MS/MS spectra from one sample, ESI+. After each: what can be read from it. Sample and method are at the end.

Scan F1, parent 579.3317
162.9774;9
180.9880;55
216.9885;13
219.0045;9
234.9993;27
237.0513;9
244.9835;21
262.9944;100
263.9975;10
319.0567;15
Best ion formula, uncertain: C28H52O10P+. This scan alone may not settle the call. Retention 7.8 min.
Peak formulas, by exact mass: 262.9944 C8H8O8P+; 244.9835 C8H6O7P+; 237.0513 C8H14O6P+; 234.9993 C7H8O7P+; 219.0045 C7H8O6P+; 216.9885 C7H6O6P+; 180.9880 C4H6O6P+
Structure candidates for C28H51O10P [M+H]+, most likely first: CCCCOC(=O)CC(C(=O)OCCCC)P(=O)(OCCCC)C(CC(=O)OCCCC)C(=O)OCCCC (in silico) 0.11; none of these 0.89

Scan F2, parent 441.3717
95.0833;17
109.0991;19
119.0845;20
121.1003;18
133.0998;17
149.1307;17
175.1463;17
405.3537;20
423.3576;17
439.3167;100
Ion C30H49O2+, likely [M+H]+ of C30H48O2; structure open. Retention 7.9 min.

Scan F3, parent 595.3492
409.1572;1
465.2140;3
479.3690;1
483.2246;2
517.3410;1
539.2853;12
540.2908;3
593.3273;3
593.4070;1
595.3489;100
Tentative formulas, best first: C32H51O10+ (85% of fragment height). Losses from the precursor: C4H8 to 539.2853. Retention 8.4 min.

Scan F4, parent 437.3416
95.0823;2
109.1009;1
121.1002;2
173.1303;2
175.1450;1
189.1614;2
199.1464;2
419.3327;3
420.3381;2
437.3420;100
Best ion formula, uncertain: C30H45O2+. Retention 8.5 min.

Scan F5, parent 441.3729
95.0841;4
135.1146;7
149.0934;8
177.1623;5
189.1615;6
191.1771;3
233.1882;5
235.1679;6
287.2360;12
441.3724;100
Likely 11-oxo-alpha-amyrin, CC1CCC2(C)CCC3(C)C(=CC(=O)C4C5(C)CCC(O)C(C)(C)C5CCC43C)C2C1C (C30H48O2, [M+H]+). Likely class: Prenol lipids. Retention 8.6 min.
Peak formulas, by exact mass: 441.3724 C30H49O2+ precursor; 287.2360 C20H31O+ (loss of C10H18O); 235.1679 C15H23O2+; 233.1882 C16H25O+; 177.1623 C13H21+; 95.0841 C7H11+
Structure candidates for C30H48O2 [M+H]+, most likely first: 11-oxo-alpha-amyrin, CC1CCC2(C)CCC3(C)C(=CC(=O)C4C5(C)CCC(O)C(C)(C)C5CCC43C)C2C1C 0.72; 11-oxo-beta-amyrin, CC1(C)CCC2(C)CCC3(C)C(=CC(=O)C4C5(C)CCC(O)C(C)(C)C5CCC43C)C2C1 0.16; none of these 0.12

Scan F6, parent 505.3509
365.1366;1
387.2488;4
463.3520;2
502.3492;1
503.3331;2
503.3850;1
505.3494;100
Best ion formula, uncertain: C28H50NaO6+. This ion alone may not settle the call. Retention 8.6 min.

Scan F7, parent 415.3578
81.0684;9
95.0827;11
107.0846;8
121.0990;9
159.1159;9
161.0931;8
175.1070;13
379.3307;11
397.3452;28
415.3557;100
Best ion formula, uncertain: C28H47O2+. Likely class: Steroids and steroid derivatives. Retention 8.8 min.
Peak formulas, by exact mass: 415.3557 C28H47O2+ precursor; 397.3452 C28H45O+ (loss of H2O); 159.1159 C12H15+; 107.0846 C8H11+; 81.0684 C6H9+
Structure candidates for C28H46O2 [M+H]+, most likely first: 5alpha-ergosta-7,22-diene-3beta,5-diol, CC(C)C(C)C=CC(C)C1CCC2C3=CCC4(O)CC(O)CCC4(C)C3CCC21C 0.07; ergosta-7,22-diene-3beta,6beta-diol, CC(C)C(C)C=CC(C)C1CCC2C3=CC(O)C4CC(O)CCC4(C)C3CCC21C 0.04; CC(C)CCCC(C)C1CCC2C3C(C=O)C=C4CC(O)CCC4(C)C3CCC12C 0.03; none of these 0.86

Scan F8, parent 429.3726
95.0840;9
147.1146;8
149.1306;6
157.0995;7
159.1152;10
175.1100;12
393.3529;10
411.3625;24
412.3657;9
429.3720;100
[M+H]+ of C29H48O2; a weak lead is CCC(CCC(C)C1CCC2C3C(=O)C=C4CC(O)CCC4(C)C3CCC12C)C(C)C or something close to it. Likely class: Steroids and steroid derivatives. Retention 9.0 min.
Peak formulas, by exact mass: 429.3720 C29H49O2+ precursor; 411.3625 C29H47O+ (loss of H2O); 393.3529 C29H45+ (loss of 2 H2O); 175.1100 C12H15O+; 159.1152 C12H15+; 95.0840 C7H11+
Structure candidates for C29H48O2 [M+H]+, most likely first: CCC(CCC(C)C1CCC2C3C(=O)C=C4CC(O)CCC4(C)C3CCC12C)C(C)C 0.24; 6alpha-hydroxystigmast-4-en-3-one, CCC(CCC(C)C1CCC2C3CC(O)C4=CC(=O)CCC4(C)C3CCC12C)C(C)C 0.10; CCC(CCC(C)C1CCC2C3C(C=O)=C4CC(O)CCC4(C)C3CCC12C)C(C)C 0.05; none of these 0.61

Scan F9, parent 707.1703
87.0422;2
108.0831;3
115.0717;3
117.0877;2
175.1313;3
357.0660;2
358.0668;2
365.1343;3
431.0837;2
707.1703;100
Reads as siloxane background ion. This scan alone may not settle the call. Retention 9.2 min.

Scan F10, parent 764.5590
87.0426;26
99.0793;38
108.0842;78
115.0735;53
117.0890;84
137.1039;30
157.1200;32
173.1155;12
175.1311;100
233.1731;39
Best ion formula, uncertain: C44H79NO7P+. This scan alone may not settle the call. Retention 9.3 min.

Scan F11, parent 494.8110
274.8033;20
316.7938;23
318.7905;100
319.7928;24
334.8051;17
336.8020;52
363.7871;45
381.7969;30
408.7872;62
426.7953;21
Reads as inorganic or metal-containing ion. Retention 10.1 min.

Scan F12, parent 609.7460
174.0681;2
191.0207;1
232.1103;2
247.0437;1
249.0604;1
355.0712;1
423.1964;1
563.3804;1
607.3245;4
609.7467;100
Reads as siloxane background ion. This scan alone may not settle the call. Retention 10.2 min.

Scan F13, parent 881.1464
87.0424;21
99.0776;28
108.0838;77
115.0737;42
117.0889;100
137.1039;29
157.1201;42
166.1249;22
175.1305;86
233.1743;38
Fragments with one fitting formula: 166.1249 C10H16NO+, 87.0424 C4H7O2+. Retention 10.3 min.

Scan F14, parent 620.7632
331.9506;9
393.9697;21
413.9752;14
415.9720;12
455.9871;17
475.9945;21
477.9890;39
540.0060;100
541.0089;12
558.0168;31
Reads as inorganic or metal-containing ion. Retention 10.4 min.

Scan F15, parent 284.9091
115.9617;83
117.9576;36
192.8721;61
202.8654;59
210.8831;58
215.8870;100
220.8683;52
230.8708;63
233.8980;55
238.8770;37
Reads as inorganic or metal-containing ion. Retention 10.5 min.

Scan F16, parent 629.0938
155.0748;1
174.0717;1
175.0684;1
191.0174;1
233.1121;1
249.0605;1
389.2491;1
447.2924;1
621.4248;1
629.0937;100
Reads as siloxane background ion. This scan alone may not settle the call. Retention 10.5 min.

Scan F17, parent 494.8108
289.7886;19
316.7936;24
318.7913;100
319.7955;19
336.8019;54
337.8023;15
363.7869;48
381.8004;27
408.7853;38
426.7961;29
Reads as inorganic or metal-containing ion. Retention 10.6 min.

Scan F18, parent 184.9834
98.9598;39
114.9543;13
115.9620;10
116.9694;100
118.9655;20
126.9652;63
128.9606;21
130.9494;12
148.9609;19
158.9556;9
Reads as inorganic or metal-containing ion. Retention 10.7 min.

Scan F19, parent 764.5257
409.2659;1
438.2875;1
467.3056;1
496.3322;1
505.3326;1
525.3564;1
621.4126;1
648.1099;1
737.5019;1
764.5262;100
Best ion formula, uncertain: C43H75NO8P+. This scan alone may not settle the call. Retention 10.9 min.
Peak formulas, by exact mass: 764.5262 C43H75NO8P+ precursor; 505.3326 C26H50O7P+

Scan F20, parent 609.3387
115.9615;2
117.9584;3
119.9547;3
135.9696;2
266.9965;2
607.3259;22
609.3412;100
Reads as siloxane background ion. This scan alone may not settle the call. Retention 10.9 min.

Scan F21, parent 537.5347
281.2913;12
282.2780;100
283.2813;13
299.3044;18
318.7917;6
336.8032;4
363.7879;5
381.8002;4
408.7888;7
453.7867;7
[M+H]+ of C34H68N2O2; a weak lead is N-[2-(hexadecanoylamino)ethyl]hexadecanamide, CCCCCCCCCCCCCCCC(=O)NCCNC(=O)CCCCCCCCCCCCCCC or something close to it. Likely class: Fatty Acyls. This scan alone may not settle the call. Retention 11.1 min.
Peak formulas, by exact mass: 299.3044 C18H39N2O+; 282.2780 C18H36NO+
Structure candidates for C34H68N2O2 [M+H]+, most likely first: N-[2-(hexadecanoylamino)ethyl]hexadecanamide, CCCCCCCCCCCCCCCC(=O)NCCNC(=O)CCCCCCCCCCCCCCC 0.65; none of these 0.35

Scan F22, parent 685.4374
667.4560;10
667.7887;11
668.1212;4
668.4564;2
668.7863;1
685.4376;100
Best ion formula, uncertain: C42H63NaO4P+. This ion alone may not settle the call. Retention 11.2 min.

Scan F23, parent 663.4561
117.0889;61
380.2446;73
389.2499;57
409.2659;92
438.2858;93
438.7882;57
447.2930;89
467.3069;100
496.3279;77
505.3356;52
Best ion formula, uncertain: C42H64O4P+. This scan alone may not settle the call. Retention 11.2 min.

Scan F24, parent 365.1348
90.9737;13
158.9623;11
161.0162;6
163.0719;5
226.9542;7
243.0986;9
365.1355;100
Best ion formula, uncertain: C20H22NaO5+. This scan alone may not settle the call. Retention 11.4 min.

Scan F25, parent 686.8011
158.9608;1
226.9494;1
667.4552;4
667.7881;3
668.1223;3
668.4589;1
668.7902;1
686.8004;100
Reads as inorganic or metal-containing ion. This scan alone may not settle the call. Retention 11.4 min.

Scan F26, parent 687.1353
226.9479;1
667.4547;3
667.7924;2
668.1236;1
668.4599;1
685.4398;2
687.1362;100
Reads as inorganic or metal-containing ion. This scan alone may not settle the call. Retention 11.4 min.

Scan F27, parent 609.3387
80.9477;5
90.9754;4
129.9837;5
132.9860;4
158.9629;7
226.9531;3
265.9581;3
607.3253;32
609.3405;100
Best ion formula, uncertain: C34H50NaO8+. This scan alone may not settle the call. Retention 11.4 min.

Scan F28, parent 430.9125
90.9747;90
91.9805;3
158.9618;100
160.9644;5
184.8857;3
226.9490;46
Reads as inorganic or metal-containing ion. Retention 12.2 min.

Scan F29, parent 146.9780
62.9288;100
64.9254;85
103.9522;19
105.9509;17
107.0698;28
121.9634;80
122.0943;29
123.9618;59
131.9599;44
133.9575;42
Reads as inorganic or metal-containing ion. Retention 12.2 min.

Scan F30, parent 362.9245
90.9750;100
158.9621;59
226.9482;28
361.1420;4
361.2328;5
Reads as inorganic or metal-containing ion. Retention 12.2 min.

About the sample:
Sample origin: Homo sapiens
Acquired on: maXis
Study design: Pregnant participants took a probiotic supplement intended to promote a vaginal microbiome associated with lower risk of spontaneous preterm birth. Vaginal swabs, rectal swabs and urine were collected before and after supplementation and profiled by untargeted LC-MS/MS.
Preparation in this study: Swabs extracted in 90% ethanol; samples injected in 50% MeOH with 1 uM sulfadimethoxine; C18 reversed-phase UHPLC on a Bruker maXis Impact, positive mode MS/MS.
Sample: method: C18 RP-UHPLC, positive, Bruker maXis Impact; treatment: after probiotic supplement; material: rectal swab; clinical group: pregnant
Data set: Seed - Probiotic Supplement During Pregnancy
